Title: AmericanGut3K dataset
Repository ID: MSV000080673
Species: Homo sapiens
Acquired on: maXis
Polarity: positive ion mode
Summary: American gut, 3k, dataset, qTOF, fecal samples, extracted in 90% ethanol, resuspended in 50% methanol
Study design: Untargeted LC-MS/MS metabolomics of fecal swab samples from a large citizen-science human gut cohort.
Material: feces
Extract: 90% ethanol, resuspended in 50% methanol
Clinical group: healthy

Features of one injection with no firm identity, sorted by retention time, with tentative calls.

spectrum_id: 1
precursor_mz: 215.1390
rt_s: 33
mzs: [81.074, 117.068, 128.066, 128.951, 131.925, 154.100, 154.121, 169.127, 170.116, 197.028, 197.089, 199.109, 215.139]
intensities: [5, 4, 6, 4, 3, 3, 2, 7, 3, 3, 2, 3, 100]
Composition C10H19N2O3+; not identified further. A better scan would help confirm this.

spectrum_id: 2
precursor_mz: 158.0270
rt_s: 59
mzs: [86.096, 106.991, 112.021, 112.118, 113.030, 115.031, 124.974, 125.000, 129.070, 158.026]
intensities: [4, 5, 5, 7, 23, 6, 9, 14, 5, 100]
Ion C6H8NO2S+, likely [M+H]+ of C6H7NO2S; structure open.

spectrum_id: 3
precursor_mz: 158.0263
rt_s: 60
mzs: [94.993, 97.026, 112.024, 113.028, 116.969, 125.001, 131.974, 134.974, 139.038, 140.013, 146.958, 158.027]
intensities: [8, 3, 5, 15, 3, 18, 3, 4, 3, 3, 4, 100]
Ion formula probably C6H8NO2S+. A better scan would help confirm this.

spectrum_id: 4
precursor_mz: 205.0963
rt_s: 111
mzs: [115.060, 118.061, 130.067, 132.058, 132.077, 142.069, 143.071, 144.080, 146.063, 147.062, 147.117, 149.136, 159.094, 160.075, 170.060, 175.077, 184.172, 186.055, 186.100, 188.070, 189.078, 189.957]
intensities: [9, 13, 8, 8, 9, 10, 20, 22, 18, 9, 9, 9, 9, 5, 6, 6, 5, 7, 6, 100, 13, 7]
ann: [null, null, null, null, null, null, null, "C10H10N+ (CH3NO2 lost)", null, null, null, null, null, "C10H10NO+ (CH3NO lost)", "C11H8NO+ (H2O + NH3 lost)", null, null, null, null, "C11H10NO2+ (NH3 lost)", "C11H11NO2+•", null]
Likely Tryptophan, NC(Cc1c[nH]c2ccccc12)C(=O)O (C11H12N2O2, [M+H]+). Likely class: Indoles and derivatives. A better scan would help confirm this.
Possible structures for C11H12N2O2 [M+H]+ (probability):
  Tryptophan, NC(Cc1c[nH]c2ccccc12)C(=O)O (0.79)
  none of these (0.21)

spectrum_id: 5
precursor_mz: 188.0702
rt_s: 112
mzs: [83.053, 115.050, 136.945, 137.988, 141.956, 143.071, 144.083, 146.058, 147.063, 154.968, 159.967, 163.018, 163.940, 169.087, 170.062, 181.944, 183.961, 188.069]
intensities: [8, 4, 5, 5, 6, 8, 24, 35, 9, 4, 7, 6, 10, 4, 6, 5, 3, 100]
Composition C11H10NO2+; not identified further.

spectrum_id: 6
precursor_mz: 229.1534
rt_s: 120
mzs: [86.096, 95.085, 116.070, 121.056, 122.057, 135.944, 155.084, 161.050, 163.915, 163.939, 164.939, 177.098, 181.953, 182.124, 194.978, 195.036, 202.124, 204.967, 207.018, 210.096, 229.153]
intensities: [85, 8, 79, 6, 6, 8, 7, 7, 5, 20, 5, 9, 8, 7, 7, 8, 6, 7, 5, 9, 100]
ann: ["C5H12N+", "C7H11+", "C5H10NO2+", null, null, null, null, null, null, null, null, null, null, null, null, null, null, null, null, null, "precursor"]
Ion C11H21N2O3+, likely [M+H]+ of C11H20N2O3; structure open. A better scan would help confirm this.
Possible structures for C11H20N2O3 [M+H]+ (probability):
  Leucylproline, CC(C)CC(N)C(=O)N1CCCC1C(=O)O (0.29)
  H-Ile-Pro-OH, CCC(C)C(N)C(=O)N1CCCC1C(=O)O (0.12)
  none of these (0.59)

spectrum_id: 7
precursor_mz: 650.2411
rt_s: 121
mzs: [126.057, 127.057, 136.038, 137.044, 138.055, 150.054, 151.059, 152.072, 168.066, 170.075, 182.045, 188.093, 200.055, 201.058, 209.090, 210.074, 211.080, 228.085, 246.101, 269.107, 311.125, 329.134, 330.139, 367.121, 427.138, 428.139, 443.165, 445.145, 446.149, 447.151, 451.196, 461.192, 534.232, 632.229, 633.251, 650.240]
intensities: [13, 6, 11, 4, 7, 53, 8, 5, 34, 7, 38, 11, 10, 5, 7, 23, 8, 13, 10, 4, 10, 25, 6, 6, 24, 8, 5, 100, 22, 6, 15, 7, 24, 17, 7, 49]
ann: [null, null, "C7H6NO2+", null, "C7H8NO2+", "C8H8NO2+", null, null, "C8H10NO3+", null, null, "C11H12N2O+•", "C8H10NO5+", null, "C10H13N2O3+", "C10H12NO4+", null, "C10H14NO5+", "C16H12N3+", "C19H13N2+", null, "C14H21N2O7+", null, "C14H23O11+", null, null, "C19H27N2O10+", null, null, null, "C23H31O9+", "C23H29N2O8+", "C24H38O13+•", "C26H38N3O15+ (H2O lost)", null, "precursor"]
Ion formula probably C26H40N3O16+.

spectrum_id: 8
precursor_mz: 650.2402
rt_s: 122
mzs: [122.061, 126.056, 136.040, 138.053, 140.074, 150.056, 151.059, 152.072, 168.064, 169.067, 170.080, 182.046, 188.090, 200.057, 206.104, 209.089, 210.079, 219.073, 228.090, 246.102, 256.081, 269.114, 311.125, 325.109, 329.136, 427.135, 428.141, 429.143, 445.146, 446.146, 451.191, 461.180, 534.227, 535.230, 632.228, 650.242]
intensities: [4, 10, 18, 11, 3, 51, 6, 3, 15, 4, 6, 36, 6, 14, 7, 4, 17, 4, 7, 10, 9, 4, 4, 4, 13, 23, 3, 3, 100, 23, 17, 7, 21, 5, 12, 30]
ann: [null, null, null, "C7H8NO2+", null, null, null, null, "C8H10NO3+", null, "C8H12NO3+", "C11H6N2O+•", "C8H14NO4+", "C11H8N2O2+•", null, null, "C13H10N2O+•", null, null, "C16H12N3+", "C11H14NO6+", null, null, null, "C19H21O5+", null, null, null, null, null, "C18H31N2O11+", "C24H29O9+", "C22H36N3O12+", null, "C26H38N3O15+ (H2O lost)", "precursor"]
Ion formula probably C26H40N3O16+.

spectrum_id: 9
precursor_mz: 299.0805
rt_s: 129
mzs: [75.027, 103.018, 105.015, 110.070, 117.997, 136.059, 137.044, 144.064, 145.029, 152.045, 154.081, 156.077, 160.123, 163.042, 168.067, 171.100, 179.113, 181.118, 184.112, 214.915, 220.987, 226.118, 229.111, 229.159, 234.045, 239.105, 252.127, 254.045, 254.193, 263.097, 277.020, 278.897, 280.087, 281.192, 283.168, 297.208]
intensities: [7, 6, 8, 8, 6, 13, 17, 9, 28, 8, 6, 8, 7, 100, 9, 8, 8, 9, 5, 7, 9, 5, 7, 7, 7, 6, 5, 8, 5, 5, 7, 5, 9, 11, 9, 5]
ann: ["C3H7S+", null, null, "C5H8N3+", null, null, null, null, "C9H5O2+", "C6H6N3O2+", null, null, null, "C6H11O3S+ (*C1OC(CSC)C(O)C1O)", null, "C9H15O3+", null, null, null, null, null, null, null, null, null, null, null, null, null, null, null, null, null, null, null, null]
Likely 5'-Methylthioinosine, CSCC1OC(n2cnc3c(=O)[nH]cnc32)C(O)C1O (C11H14N4O4S, [M+H]+).
Possible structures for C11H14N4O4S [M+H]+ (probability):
  5'-Methylthioinosine, CSCC1OC(n2cnc3c(=O)[nH]cnc32)C(O)C1O (0.75)
  CSC1OC(Cn2cnc3c(=O)[nH]cnc32)C(O)C1O (0.03)
  none of these (0.22)

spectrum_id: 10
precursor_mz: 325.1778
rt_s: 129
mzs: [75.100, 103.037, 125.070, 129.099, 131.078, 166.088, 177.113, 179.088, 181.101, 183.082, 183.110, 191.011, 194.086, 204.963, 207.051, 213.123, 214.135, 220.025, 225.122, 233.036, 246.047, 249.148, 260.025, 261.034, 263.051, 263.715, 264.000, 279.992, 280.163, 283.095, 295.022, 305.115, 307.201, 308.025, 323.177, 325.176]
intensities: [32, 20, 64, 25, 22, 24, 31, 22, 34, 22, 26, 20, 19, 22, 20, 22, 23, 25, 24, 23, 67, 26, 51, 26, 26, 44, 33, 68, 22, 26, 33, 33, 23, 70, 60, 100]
Ion formula probably C16H25N2O5+. A better scan would help confirm this. Some main peaks are unassigned, so the spectrum may be mixed.

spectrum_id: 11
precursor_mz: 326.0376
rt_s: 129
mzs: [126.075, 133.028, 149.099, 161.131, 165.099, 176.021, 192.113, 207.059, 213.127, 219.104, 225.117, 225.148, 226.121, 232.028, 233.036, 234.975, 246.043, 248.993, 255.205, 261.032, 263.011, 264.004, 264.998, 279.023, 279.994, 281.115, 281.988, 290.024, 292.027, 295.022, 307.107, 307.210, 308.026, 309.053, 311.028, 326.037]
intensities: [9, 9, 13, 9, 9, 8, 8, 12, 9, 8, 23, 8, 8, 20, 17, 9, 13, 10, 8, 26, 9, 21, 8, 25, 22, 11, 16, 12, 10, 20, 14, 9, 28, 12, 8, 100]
Likely Urothion, CSc1c(C(O)CO)sc2nc3nc(N)[nH]c(=O)c3nc12 (C11H11N5O3S2, [M+H]+).

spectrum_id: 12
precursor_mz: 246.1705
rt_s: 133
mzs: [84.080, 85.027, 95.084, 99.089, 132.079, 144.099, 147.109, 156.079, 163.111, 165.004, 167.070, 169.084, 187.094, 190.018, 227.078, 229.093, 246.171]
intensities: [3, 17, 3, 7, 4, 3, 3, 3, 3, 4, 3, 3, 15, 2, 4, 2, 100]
By mass alone: 84.080 C5H10N+. Often a marker: 84.080 (lysine or pipecolate immonium); isomers are possible.

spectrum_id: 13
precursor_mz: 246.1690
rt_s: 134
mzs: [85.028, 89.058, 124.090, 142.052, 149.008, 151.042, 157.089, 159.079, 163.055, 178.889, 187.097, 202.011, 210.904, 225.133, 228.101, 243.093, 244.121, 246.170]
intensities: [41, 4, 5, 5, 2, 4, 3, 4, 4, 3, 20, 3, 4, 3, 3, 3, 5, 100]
Ion formula probably C12H24NO4+.

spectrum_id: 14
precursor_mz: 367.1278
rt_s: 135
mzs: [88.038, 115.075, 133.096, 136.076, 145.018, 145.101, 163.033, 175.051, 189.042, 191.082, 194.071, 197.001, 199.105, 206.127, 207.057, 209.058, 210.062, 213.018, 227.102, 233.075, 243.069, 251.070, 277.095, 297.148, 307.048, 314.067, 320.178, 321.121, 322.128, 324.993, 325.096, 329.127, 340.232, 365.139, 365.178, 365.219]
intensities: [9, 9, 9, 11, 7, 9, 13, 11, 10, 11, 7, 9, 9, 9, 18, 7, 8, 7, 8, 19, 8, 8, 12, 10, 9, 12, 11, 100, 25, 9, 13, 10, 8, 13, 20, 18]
Ion formula probably C20H19N2O5+. A better scan would help confirm this.

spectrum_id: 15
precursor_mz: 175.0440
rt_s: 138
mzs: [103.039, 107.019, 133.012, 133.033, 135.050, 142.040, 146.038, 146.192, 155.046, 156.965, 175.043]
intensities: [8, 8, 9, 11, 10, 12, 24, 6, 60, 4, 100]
Precursor loses C2H2O to 133.033. By mass alone: 103.039 C4H7O3+.

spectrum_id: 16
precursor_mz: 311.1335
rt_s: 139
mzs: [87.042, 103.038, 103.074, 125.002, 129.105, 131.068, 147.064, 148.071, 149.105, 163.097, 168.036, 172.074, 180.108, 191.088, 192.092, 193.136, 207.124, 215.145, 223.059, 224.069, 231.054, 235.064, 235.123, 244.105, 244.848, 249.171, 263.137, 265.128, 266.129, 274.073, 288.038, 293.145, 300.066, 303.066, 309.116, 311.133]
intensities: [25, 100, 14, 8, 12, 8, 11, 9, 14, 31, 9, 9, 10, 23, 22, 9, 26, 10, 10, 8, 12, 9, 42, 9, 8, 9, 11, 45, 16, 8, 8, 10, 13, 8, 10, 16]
Ion formula probably C12H23O9+.
